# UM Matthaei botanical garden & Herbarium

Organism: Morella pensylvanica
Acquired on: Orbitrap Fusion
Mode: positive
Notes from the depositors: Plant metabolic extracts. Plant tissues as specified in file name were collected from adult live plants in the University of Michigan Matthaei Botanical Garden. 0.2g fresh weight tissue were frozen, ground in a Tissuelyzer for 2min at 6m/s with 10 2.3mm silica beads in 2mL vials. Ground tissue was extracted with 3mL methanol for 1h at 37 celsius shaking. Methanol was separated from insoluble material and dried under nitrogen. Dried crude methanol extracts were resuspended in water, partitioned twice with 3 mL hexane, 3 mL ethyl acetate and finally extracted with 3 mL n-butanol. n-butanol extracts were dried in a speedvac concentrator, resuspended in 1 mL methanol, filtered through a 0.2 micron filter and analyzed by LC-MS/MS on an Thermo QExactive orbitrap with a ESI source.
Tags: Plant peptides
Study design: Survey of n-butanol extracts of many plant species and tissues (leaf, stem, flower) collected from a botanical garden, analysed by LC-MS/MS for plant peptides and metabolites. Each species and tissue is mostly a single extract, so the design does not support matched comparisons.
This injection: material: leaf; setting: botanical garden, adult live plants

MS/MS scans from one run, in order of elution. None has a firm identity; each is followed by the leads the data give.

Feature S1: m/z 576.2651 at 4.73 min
253.1432	100	C14H21O4+
235.1325	97	C14H19O3+
217.1221	64	C14H17O2+
127.0390	57	C6H7O3+
211.1325	25	C12H19O3+
145.0492	23	C6H9O4+
217.0496	22	C12H9O4+
193.1221	22	C12H17O2+
235.0605	20	C12H11O5+
207.1377	15	C13H19O2+
397.1830	13
143.0700	12	C7H11O3+
229.1432	11	C12H21O4+
271.1531	11	C14H23O5+
Call: Likely formula C26H38O13 ([M+NH4]+, ion C26H42NO13+). Confidence 0.85.

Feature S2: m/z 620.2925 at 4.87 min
253.1434	100	C14H21O4+
235.1326	99	C14H19O3+
217.1221	67	C14H17O2+
211.1331	25	C12H19O3+
193.1228	21	C12H17O2+
207.1376	16	C13H19O2+
397.1837	15
127.0389	14	C6H7O3+
121.0650	13	C8H9O+
379.1740	12	C20H27O7+
109.0287	11	C6H5O2+
171.0651	11	C8H11O4+
175.1123	11	C12H15O+
143.0700	11	C7H11O3+
Call: Likely formula C28H42O14 ([M+NH4]+, ion C28H46NO14+). Confidence 0.76.

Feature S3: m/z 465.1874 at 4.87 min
303.1337	100	C16H19N2O4+
319.0443	16	C15H11O8+
303.0503	11	C15H11O7+
85.0288	6	C4H5O2+
285.1236	5	C16H17N2O3+
71.0498	3
Call: Likely formula C22H28N2O9 ([M+H]+, ion C22H29N2O9+). Confidence 0.78.

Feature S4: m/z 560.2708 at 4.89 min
235.1327	100	C14H19O3+
253.1431	87	C14H21O4+
217.1223	61	C14H17O2+
211.1325	26	C12H19O3+
193.1223	21	C12H17O2+
109.0285	16	C6H5O2+
397.1837	15
207.1376	13	C13H19O2+
127.0394	13	C6H7O3+
121.0645	13	C8H9O+
271.1543	12	C14H23O5+
187.0599	10	C8H11O5+
143.0706	10	C7H11O3+
189.1275	10	C13H17O+
Call: Best ion formula, uncertain: C26H42NO12+. Confidence 0.78.

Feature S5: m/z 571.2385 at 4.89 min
235.1328	100	C14H19O3+
217.1223	75	C14H17O2+
253.1432	66	C14H21O4+
211.1323	25	C12H19O3+
193.1229	24	C12H17O2+
121.0648	21	C8H9O+
127.0391	18	C6H7O3+
207.1382	17	C13H19O2+
109.0284	16	C6H5O2+
139.0750	14	C8H11O2+
175.1121	12	C12H15O+
229.1438	11	C12H21O4+
199.1117	10	C14H15O+
189.1273	9	C13H17O+
Call: Likely formula C27H38O13 ([M+H]+, ion C27H39O13+). Confidence 0.76.

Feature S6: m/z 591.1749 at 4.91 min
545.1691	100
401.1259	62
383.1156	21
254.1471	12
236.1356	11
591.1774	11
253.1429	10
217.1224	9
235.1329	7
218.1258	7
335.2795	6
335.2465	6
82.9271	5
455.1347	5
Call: Tentative formulas, best first: C26H31N4O10S+ 0.26. Mass differences fit CH2O2 to 545.1691.

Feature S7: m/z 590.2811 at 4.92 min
235.1327	100	C14H19O3+
253.1432	99	C14H21O4+
217.1224	63	C14H17O2+
211.1323	25	C12H19O3+
127.0393	21	C6H7O3+
193.1219	19	C12H17O2+
397.1851	16	C20H29O8+
175.1114	15	C12H15O+
207.1374	12	C13H19O2+
379.1729	12
271.1535	10	C14H23O5+
143.0702	9	C7H11O3+
121.0649	8	C8H9O+
187.0594	8	C8H11O5+
Call: Best ion formula, uncertain: C27H44NO13+. Confidence 0.77.

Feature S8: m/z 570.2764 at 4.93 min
229.1434	100	C12H21O4+
85.0289	39	C4H5O2+
145.0496	38	C6H9O4+
165.1270	31	C11H17O+
127.0390	17	C6H7O3+
211.1334	12	C12H19O3+
147.1167	11	C11H15+
183.1382	9	C11H19O2+
163.0603	9	C6H11O5+
335.2233	8
335.2606	8
193.1228	6	C12H17O2+
335.3129	5
97.0287	5	C5H5O2+
Call: Best ion formula, uncertain: C24H44NO14+. Confidence 0.51.

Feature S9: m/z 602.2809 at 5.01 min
253.1432	100	C14H21O4+
235.1327	92	C14H19O3+
217.1223	59	C14H17O2+
211.1328	23	C12H19O3+
397.1852	22	C20H29O8+
193.1224	22	C12H17O2+
127.0390	18	C6H7O3+
207.1381	16	C13H19O2+
271.1540	13	C14H23O5+
379.1754	13	C20H27O7+
143.0702	11	C7H11O3+
121.0646	11	C8H9O+
109.0289	10	C6H5O2+
187.0604	10	C8H11O5+
Call: Likely formula C28H40O13 ([M+NH4]+, ion C28H44NO13+). Confidence 0.84.

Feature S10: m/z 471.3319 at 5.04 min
309.2782	100	C20H37O2+
111.0806	69	C7H11O+
291.1559	62
85.0288	43	C4H5O2+
85.0655	36	C5H9O+
309.1664	30
149.1327	28	C11H17+
81.0705	28	C6H9+
291.2675	23	C20H35O+
109.1012	20	C8H13+
127.0391	19	C6H7O3+
95.0859	18	C7H11+
335.2851	16
135.1164	15	C10H15+
Call: Best ion formula, uncertain: C26H47O7+. Confidence 0.60.

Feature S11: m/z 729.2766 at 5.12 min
163.0753	100	C10H11O2+
137.0598	32	C8H9O2+
131.0492	17	C9H7O+
191.0699	16	C11H11O3+
151.0391	10	C8H7O3+
151.0752	8	C9H11O2+
205.0855	8	C12H13O3+
113.0600	6	C6H9O2+
265.1073	3
175.0750	3
387.1465	3
Call: Best ion formula, uncertain: C37H45O15+. Confidence 0.65.

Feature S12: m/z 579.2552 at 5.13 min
319.1287	100	C16H19N2O5+
417.2013	86	C22H29N2O6+
399.1908	72	C22H27N2O5+
301.1183	36	C16H17N2O4+
329.1132	29	C17H17N2O5+
357.1796	24	C20H25N2O4+
206.1537	15	C13H20NO+
204.1382	15	C13H18NO+
283.1078	14	C16H15N2O3+
287.1021	7	C15H15N2O4+
417.1477	6
167.0695	6	C9H11O3+
222.1495	4	C13H20NO2+
371.1961	4
Call: Best ion formula, uncertain: C28H39N2O11+. Confidence 0.51.

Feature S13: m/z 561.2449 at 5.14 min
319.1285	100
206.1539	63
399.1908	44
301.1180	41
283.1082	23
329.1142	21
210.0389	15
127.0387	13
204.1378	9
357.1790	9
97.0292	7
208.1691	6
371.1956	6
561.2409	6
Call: Tentative formulas, best first: C28H37N2O10+ 0.11. Mass differences fit C6H10O5 to 399.1908. Low-mass fragments fit 97.0292 C5H5O2+.

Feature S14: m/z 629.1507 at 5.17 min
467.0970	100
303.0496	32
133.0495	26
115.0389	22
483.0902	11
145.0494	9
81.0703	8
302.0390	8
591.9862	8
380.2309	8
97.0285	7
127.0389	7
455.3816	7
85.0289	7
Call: Mass differences fit C6H10O5 to 467.0970. Low-mass fragments fit 115.0389 C5H7O3+, 97.0285 C5H5O2+, 85.0289 C4H5O2+, 81.0703 C6H9+.

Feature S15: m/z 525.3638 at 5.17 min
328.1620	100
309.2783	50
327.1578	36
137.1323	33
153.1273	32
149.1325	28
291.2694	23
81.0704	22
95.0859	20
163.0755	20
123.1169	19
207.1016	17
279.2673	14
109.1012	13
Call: Tentative formulas, best first: C27H49N4O6+ 0.08. Low-mass fragments fit 149.1325 C11H17+, 137.1323 C10H17+, 123.1169 C9H15+, 109.1012 C8H13+, 95.0859 C7H11+, 81.0704 C6H9+.
